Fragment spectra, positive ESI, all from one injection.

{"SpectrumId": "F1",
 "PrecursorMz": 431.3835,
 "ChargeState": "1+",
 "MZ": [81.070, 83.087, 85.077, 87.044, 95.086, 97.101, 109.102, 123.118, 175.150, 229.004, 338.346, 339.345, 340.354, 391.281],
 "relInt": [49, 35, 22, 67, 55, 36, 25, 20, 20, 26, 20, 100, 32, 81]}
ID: By mass alone: 97.101 C7H13+, 95.086 C7H11+, 87.044 C4H7O2+, 81.070 C6H9+. Retention 5.8 min.

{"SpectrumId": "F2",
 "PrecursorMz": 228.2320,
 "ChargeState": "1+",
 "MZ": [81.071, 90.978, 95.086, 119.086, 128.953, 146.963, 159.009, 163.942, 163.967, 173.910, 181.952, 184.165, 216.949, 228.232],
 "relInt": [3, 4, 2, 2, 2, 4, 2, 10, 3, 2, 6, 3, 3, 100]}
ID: Tentative composition C14H30NO+. The call may need more than this one scan. Retention 2.9 min.

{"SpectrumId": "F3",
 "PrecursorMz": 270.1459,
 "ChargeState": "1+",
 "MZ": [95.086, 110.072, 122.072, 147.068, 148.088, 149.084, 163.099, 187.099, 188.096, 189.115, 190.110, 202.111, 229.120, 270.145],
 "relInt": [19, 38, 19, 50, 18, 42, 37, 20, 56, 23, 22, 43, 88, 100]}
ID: By mass alone: 95.086 C7H11+. Retention 6.8 min.

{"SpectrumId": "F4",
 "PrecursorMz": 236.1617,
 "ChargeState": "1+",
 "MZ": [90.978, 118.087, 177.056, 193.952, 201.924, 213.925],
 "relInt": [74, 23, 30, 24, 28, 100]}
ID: Likely inorganic or metal-containing ion. Confidence 0.80. Retention 3.7 min.

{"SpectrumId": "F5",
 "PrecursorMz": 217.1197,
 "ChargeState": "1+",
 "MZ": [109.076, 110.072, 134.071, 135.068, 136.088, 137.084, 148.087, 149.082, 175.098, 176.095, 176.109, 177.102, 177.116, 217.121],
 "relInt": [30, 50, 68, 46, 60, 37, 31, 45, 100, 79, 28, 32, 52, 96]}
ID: Tentative composition C10H13N6+. The call may need more than this one scan. Retention 6.0 min.

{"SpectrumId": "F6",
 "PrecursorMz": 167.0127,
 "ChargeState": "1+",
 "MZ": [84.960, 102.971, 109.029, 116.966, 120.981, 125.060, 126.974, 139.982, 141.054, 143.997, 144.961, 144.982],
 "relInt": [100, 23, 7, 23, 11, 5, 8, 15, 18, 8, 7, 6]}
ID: Likely inorganic or metal-containing ion. Confidence 0.80. Retention 0.6 min.

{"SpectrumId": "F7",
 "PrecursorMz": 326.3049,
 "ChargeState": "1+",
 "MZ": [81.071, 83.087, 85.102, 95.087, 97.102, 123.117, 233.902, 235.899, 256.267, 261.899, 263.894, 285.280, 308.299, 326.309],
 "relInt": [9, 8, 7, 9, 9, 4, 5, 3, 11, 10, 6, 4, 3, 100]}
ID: By mass alone: 123.117 C9H15+. Retention 6.1 min.

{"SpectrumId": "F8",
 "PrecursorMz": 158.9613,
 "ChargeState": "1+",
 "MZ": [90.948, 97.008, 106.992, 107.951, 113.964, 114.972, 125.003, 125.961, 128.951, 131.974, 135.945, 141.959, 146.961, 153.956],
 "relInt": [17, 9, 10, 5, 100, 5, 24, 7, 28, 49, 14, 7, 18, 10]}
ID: Likely inorganic or metal-containing ion. Confidence 0.80. Retention 0.6 min.

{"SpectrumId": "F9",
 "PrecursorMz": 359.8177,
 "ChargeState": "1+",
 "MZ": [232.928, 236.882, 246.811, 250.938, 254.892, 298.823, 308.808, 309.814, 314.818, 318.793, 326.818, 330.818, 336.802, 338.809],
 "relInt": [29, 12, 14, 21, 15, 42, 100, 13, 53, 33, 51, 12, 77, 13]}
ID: Likely inorganic or metal-containing ion. Confidence 0.80. Retention 7.9 min.

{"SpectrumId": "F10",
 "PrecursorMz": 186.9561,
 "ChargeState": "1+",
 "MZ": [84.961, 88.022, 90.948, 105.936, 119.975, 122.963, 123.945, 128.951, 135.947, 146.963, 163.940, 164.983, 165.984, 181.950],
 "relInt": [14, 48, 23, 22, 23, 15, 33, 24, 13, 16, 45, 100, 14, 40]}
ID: Likely inorganic or metal-containing ion. Confidence 0.80. Retention 1.6 min.

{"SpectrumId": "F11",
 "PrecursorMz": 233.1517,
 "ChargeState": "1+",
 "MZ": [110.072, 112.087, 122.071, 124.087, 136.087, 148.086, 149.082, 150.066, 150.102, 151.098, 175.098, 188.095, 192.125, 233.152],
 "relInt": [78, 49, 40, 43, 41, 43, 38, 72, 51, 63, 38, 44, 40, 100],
 "assignment": ["C5H8N3+", "C5H10N3+", "C6H8N3+", "C6H10N3+", "C7H10N3+ loss of C4H7N3", "C8H10N3+ loss of C3H7N3", "C7H9N4+ loss of C4H8N2", "", "C8H12N3+ loss of C3H5N3", "C7H11N4+ loss of C4H6N2", "C9H11N4+ loss of C2H6N2", "", "C9H14N5+ loss of C2H3N", "C11H17N6+ (precursor)"]}
ID: Tentative composition C11H17N6+. Another ion of the same compound would help confirm this. Confidence 0.76. Retention 7.3 min.

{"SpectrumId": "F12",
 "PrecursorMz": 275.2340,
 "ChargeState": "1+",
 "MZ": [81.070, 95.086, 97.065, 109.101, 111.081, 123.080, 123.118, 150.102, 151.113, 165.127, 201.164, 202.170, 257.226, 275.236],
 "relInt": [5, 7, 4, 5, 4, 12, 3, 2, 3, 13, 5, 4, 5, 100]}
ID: The ion is C17H32NaO+. Another ion of the same compound would help confirm this. Retention 5.8 min.

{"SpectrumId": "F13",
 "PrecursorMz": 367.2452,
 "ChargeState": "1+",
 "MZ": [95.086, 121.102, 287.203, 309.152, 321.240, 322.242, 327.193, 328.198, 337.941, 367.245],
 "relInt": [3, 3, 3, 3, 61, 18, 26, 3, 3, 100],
 "assignment": ["C7H11+", "C9H13+", "", "", "C18H34NaO3+ loss of CH2O2", "", "", "", "", "C19H36NaO5+ (precursor)"]}
ID: Likely bempedoic acid, CC(C)(CCCCCC(O)CCCCCC(C)(C)C(=O)O)C(=O)O or a close isomer (C19H36O5, [M+Na]+). Confidence 0.83. Retention 5.1 min.
Structure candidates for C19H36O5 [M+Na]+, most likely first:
  bempedoic acid, CC(C)(CCCCCC(O)CCCCCC(C)(C)C(=O)O)C(=O)O 0.83
  none of these 0.17

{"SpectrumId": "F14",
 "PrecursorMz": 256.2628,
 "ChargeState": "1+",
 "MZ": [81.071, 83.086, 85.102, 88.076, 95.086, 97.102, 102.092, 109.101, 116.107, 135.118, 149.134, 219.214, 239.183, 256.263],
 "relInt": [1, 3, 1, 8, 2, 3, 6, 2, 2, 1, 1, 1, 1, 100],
 "assignment": ["", "C6H11+", "", "C4H10NO+", "C7H11+", "C7H13+", "C5H12NO+", "C8H13+", "C6H14NO+", "", "", "", "", "C16H34NO+ (precursor)"]}
ID: Likely Palmitamide, CCCCCCCCCCCCCCCC(N)=O or a close isomer (C16H33NO, [M+H]+). Confidence 0.74. Retention 5.7 min.
Structure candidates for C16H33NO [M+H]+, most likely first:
  Palmitamide, CCCCCCCCCCCCCCCC(N)=O 0.74
  none of these 0.26

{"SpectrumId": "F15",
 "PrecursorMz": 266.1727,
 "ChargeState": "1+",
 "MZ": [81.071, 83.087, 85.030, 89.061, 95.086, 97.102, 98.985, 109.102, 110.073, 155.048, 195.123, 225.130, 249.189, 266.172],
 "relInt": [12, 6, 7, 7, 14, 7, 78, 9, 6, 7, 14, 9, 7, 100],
 "assignment": ["C6H9+", "C6H11+", "C4H5O2+", "", "C7H11+", "C7H13+", "", "C8H13+", "", "", "", "", "", "C13H25NNaO3+ (precursor)"]}
ID: C13H25NNaO3+; most likely C13H25NO3 as [M+Na]+. No structure assigned. Class: Fatty Acyls. Another ion of the same compound would help confirm this. Confidence 0.79. Retention 5.8 min.

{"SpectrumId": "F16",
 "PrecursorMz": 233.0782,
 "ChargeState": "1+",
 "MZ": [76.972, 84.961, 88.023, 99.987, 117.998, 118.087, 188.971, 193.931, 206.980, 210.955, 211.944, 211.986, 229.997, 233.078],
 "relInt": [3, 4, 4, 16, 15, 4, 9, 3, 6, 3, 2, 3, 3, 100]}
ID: The ion is C11H14NaO4+. Another ion of the same compound would help confirm this. Retention 3.0 min.

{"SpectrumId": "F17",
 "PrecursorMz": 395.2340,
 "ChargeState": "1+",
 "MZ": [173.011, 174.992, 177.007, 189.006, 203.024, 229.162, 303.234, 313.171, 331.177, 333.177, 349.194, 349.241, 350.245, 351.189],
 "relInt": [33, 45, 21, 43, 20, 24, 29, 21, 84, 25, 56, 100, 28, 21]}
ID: Neutral losses: C2H6O to 349.194. Retention 5.9 min.

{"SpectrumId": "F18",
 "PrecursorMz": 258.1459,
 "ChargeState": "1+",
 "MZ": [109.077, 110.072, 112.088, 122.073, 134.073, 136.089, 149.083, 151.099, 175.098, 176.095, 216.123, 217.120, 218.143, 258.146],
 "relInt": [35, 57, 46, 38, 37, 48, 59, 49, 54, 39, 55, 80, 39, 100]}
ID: Tentative composition C12H16N7+. Another ion of the same compound would help confirm this. Retention 6.3 min.

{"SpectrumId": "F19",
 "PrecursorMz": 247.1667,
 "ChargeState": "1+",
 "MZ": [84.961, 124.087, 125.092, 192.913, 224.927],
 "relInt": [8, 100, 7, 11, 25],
 "assignment": ["", "C6H10N3+", "", "", ""]}
ID: Tentative composition C12H19N6+. Confidence 0.68. Retention 1.1 min.

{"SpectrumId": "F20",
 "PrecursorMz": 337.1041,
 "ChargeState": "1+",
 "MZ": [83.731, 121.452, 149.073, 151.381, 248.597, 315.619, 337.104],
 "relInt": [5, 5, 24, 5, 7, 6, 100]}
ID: The ion is C18H18NaO5+. Another ion of the same compound would help confirm this. Retention 3.2 min.

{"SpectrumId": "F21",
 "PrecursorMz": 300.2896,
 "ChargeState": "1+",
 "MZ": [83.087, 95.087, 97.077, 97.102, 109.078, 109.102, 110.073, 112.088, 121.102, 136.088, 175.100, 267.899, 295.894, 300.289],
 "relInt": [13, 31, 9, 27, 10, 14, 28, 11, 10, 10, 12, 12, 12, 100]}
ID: The ion is C18H38NO2+. May be an in-source fragment. Retention 6.1 min.

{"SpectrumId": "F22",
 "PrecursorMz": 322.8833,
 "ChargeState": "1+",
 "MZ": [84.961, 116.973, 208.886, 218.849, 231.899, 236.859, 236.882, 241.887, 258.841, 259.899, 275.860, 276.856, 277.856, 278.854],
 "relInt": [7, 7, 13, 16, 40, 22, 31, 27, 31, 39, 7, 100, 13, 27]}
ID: Likely inorganic or metal-containing ion. Confidence 0.80. Retention 7.9 min.

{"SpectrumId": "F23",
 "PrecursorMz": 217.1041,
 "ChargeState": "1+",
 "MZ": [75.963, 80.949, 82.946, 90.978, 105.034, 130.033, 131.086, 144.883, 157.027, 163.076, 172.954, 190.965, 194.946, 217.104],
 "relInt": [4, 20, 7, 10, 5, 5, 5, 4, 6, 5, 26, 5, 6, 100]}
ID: Likely inorganic or metal-containing ion. Confidence 0.80. Retention 4.5 min.

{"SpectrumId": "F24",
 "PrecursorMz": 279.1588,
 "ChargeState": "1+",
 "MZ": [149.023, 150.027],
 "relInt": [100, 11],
 "assignment": ["C8H5O3+", ""]}
ID: C16H23O4+; most likely C16H22O4 as [M+H]+. No structure assigned. Class: Benzene and substituted derivatives. Confidence 0.99. Retention 6.8 min.
Structure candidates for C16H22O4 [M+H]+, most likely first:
  Dibutyl phthalate, CCCCOC(=O)c1ccccc1C(=O)OCCCC 0.30
  Diisobutyl phthalate, CC(C)COC(=O)c1ccccc1C(=O)OCC(C)C 0.11
  none of these 0.59

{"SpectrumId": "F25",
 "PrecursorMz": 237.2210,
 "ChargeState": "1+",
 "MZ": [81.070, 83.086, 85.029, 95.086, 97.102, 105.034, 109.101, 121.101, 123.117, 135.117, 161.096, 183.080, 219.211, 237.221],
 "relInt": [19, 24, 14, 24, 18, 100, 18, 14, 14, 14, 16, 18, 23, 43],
 "assignment": ["C6H9+", "C6H11+", "", "C7H11+", "C7H13+", "", "C8H13+", "C9H13+", "C9H15+", "C10H15+", "", "", "C16H27+ loss of H2O", "C16H29O+ (precursor)"]}
ID: The ion is C16H29O+. Confidence 1.00. Retention 5.5 min.

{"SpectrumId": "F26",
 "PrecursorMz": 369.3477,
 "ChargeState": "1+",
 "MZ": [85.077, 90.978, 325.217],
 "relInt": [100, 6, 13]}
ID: By mass alone: 85.077 C4H9N2+. Candidate ion formulas, none certain: C22H45N2O2+ (score 0.39, explains 55%). Retention 7.4 min.

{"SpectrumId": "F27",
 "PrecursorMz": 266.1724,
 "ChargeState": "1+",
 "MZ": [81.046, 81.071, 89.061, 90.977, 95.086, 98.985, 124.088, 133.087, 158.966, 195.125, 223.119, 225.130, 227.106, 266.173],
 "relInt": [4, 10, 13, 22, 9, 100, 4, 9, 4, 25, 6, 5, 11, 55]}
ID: By mass alone: 133.087 C6H13O3+, 95.086 C7H11+. Retention 7.4 min.

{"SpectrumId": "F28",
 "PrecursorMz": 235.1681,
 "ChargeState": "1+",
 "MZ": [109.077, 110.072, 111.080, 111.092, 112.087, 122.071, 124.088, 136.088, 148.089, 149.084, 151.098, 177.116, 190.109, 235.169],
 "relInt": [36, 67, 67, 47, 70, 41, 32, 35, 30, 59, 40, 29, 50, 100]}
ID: By mass alone: 122.071 C6H8N3+, 112.087 C5H10N3+, 110.072 C5H8N3+. Retention 6.4 min.

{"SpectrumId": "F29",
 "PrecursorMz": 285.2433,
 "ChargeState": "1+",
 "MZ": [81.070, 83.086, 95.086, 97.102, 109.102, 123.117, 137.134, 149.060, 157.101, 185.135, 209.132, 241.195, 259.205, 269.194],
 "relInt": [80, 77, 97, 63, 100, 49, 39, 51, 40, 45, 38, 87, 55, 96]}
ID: Tentative composition C17H33O3+. Retention 5.4 min.

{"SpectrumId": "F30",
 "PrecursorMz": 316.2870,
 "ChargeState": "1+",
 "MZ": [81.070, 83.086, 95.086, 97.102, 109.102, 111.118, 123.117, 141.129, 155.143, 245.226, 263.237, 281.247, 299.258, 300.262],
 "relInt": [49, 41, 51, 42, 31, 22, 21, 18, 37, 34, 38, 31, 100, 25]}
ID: By mass alone: 109.102 C8H13+, 97.102 C7H13+, 95.086 C7H11+, 83.086 C6H11+, 81.070 C6H9+. Retention 5.5 min.

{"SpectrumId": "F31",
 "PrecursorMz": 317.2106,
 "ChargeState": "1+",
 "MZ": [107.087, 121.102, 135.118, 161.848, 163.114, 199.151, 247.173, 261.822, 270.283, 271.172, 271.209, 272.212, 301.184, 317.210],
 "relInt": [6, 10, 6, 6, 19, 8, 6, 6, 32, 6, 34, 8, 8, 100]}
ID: By mass alone: 121.102 C9H13+. Retention 5.0 min.

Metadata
Source given for the study: drinking fountain
Instrument: Q Exactive
Preparation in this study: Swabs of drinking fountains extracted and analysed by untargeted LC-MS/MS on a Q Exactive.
Setting: public drinking fountain
Material: drinking fountain swab
Title: Wide MS Course Human Habitat Group 5
Tags: Metabolomics, Meta-metabolimcs
